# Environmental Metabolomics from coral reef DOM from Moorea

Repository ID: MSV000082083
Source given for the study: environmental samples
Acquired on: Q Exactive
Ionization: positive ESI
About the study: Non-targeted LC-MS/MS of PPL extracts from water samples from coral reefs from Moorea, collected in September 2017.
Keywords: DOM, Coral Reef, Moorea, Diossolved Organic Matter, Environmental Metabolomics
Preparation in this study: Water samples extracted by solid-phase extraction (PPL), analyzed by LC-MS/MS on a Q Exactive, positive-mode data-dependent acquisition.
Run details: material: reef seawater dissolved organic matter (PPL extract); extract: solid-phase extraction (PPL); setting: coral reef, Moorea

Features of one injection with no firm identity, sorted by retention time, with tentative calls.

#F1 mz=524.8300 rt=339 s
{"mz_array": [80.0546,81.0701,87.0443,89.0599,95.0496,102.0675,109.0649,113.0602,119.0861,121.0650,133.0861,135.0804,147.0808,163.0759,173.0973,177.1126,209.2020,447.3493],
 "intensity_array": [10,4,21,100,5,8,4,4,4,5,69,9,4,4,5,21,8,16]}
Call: Small ions: 135.0804 C9H11O+, 89.0599 C4H9O2+, 87.0443 C4H7O2+. Possible markers: 89.0599 (polyethylene glycol unit). No confident formula. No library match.

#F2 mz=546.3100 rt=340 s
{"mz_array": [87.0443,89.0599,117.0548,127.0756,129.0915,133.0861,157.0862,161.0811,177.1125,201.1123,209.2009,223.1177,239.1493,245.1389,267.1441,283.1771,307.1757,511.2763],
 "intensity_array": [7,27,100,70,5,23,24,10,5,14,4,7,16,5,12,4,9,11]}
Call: Formula candidates: C27H48NO8S+ (score 0.89, explains 90%). Under C27H48NO8S+: main product ions: 307.1757 C14H27O7+, 267.1441 C11H23O7+, 245.1389 C12H21O5+, 239.1493 C10H23O6+, 223.1177 C9H19O6+, 201.1123 C10H17O4+, 161.0811 C7H13O4+, 157.0862 C8H13O3+, 129.0915 C7H13O2+, 127.0756 C7H11O2+, 117.0548 C5H9O3+, 87.0443 C4H7O2+. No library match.

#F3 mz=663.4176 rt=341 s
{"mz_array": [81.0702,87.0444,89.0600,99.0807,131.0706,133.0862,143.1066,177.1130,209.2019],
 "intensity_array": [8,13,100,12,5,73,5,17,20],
 "label": ["C6H9+","C4H7O2+","C4H9O2+","C6H11O+","C6H11O3+","","C8H15O2+","C8H17O4+",""]}
Call: Best ion formula, uncertain: C30H63O15+. Class: Organooxygen compounds.

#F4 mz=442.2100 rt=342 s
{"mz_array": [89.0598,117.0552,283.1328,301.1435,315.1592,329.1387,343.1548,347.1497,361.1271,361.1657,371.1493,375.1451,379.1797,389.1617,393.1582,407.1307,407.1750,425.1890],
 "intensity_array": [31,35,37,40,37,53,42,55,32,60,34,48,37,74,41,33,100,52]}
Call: Small ions: 117.0552 C5H9O3+, 89.0598 C4H9O2+. Possible markers: 89.0598 (polyethylene glycol unit). No confident formula. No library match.

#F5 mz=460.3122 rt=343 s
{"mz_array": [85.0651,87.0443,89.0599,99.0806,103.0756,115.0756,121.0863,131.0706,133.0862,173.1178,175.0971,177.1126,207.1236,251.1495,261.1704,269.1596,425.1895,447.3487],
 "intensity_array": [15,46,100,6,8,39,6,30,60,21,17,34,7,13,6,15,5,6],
 "label": ["C5H9O+","C4H7O2+","C4H9O2+","C6H11O+","C5H11O2+","C6H11O2+","C5H13O3+","C6H11O3+","","C9H17O3+","C8H15O4+","C8H17O4+","C9H19O5+","C11H23O6+","","C11H25O7+","",""]}
Call: [M+NH4]+ of C20H42O10; a weak lead is OCCOCCOCCOCCOCCCCOCCOCCOCCOCCO or something close to it.

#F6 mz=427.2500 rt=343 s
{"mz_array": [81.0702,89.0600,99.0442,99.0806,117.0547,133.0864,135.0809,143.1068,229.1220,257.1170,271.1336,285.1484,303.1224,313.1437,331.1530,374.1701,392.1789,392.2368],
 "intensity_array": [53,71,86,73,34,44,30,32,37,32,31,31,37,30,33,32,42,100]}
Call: Small ions: 143.1068 C8H15O2+, 135.0809 C9H11O+, 117.0547 C5H9O3+, 99.0806 C6H11O+, 99.0442 C5H7O2+, 89.0600 C4H9O2+, 81.0702 C6H9+. Possible markers: 89.0600 (polyethylene glycol unit). No confident formula. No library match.

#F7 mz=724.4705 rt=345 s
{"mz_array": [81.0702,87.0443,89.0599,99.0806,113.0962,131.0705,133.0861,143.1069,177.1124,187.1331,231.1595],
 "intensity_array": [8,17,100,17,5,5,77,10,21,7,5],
 "label": ["C6H9+","C4H7O2+","C4H9O2+","C6H11O+","C7H13O+","C6H11O3+","","C8H15O2+","C8H17O4+","C10H19O3+","C12H23O4+"]}
Call: Best ion formula, uncertain: C32H70NO16+.
Structure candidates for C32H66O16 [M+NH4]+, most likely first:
  OCCOCCOCCOCCOCCOCCOCCOCCCCOCCOCCOCCOCCOCCOCCOCCO (in silico) (0.11)
  CCOCCOCCOCCOCCOCCOCCOCCOCCOCCOCCOCCOCCOCCOCCOCCO (0.04)
  other (0.85)

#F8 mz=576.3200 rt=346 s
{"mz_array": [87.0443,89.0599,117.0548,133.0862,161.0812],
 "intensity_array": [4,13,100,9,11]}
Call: Small ions: 161.0812 C7H13O4+, 117.0548 C5H9O3+, 89.0599 C4H9O2+. No confident formula. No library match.

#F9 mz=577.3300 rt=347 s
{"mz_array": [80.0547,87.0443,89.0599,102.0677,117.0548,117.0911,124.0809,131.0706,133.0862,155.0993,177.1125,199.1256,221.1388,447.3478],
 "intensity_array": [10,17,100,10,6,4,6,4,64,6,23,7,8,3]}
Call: Small ions: 117.0548 C5H9O3+, 89.0599 C4H9O2+, 87.0443 C4H7O2+. Possible markers: 89.0599 (polyethylene glycol unit). No confident formula. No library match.

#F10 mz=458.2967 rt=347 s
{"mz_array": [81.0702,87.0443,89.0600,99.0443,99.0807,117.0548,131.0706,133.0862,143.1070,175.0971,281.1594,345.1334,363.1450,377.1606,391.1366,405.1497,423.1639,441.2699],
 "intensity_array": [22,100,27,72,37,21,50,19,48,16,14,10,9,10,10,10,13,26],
 "label": ["C6H9+","C4H7O2+","C4H9O2+","C5H7O2+","C6H11O+","C5H9O3+","C6H11O3+","","C8H15O2+","C8H15O4+","C12H25O7+","","","","","","","C20H41O10+ loss of NH3"]}
Call: Best ion formula, uncertain: C20H44NO10+. This scan alone may not settle the call.

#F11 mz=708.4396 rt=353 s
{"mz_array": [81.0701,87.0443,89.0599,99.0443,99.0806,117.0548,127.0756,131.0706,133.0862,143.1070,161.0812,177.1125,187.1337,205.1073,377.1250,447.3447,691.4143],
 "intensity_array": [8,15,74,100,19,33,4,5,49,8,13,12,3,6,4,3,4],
 "label": ["C6H9+","C4H7O2+","C4H9O2+","C5H7O2+","C6H11O+","C5H9O3+","C7H11O2+","C6H11O3+","","C8H15O2+","C7H13O4+","C8H17O4+","","C9H17O5+","","",""]}
Call: C31H66NO16+; most likely C31H62O16 as [M+NH4]+. No structure assigned.

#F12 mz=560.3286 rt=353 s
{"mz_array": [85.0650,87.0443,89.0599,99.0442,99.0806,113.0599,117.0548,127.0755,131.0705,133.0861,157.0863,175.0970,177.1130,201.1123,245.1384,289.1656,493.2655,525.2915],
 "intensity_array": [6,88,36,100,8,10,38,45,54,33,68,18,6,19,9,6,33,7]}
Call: Formula candidates: C24H50NO13+ (score 0.56, explains 98%). The first would be C24H46O13 as [M+NH4]+. Under C24H50NO13+: fragments: 525.2915 C24H45O12+, 493.2655 C23H41O11+, 289.1656 C14H25O6+, 245.1384 C12H21O5+, 201.1123 C10H17O4+, 177.1130 C8H17O4+, 175.0970 C8H15O4+, 157.0863 C8H13O3+, 131.0705 C6H11O3+, 127.0755 C7H11O2+, 117.0548 C5H9O3+, 113.0599 C6H9O2+, 99.0806 C6H11O+, 99.0442 C5H7O2+, 89.0599 C4H9O2+, 87.0443 C4H7O2+, 85.0650 C5H9O+. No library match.

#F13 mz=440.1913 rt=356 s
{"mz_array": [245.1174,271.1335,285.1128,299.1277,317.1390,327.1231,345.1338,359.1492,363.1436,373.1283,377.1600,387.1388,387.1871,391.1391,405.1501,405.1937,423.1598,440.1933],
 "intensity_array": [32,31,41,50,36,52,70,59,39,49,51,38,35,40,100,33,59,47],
 "label": ["C15H17O3+","C17H19O3+","","C18H19O4+","C18H21O5+","C19H19O5+","C19H21O6+ loss of C2H9NO3","C20H23O6+ loss of CH7NO3","C19H23O7+ loss of C2H7NO2","C20H21O7+ loss of CH9NO2","C20H25O7+ loss of CH5NO2","","","C20H23O8+ loss of CH7NO","","","","C21H30NO9+ precursor"]}
Call: C21H30NO9+; most likely C21H26O9 as [M+NH4]+. No structure assigned.

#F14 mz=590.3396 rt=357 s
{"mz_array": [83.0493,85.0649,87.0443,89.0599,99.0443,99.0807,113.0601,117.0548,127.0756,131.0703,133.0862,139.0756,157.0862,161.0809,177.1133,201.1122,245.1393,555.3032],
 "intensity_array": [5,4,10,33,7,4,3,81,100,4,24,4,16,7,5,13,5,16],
 "label": ["C5H7O+","","C4H7O2+","C4H9O2+","C5H7O2+","C6H11O+","","C5H9O3+","C7H11O2+","","","","C8H13O3+","C7H13O4+","C8H17O4+","C10H17O4+","C12H21O5+","C25H47O13+ loss of H2O + NH3"]}
Call: C25H52NO14+; most likely C25H48O14 as [M+NH4]+. No structure assigned. This scan alone may not settle the call.

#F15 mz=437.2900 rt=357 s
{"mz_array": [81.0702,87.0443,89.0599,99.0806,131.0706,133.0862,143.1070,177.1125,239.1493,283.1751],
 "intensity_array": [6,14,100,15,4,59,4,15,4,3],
 "label": ["C6H9+","C4H7O2+","","C6H11O+","","","","","",""]}
Call: Best ion formula, uncertain: C25H41O6+. This scan alone may not settle the call.
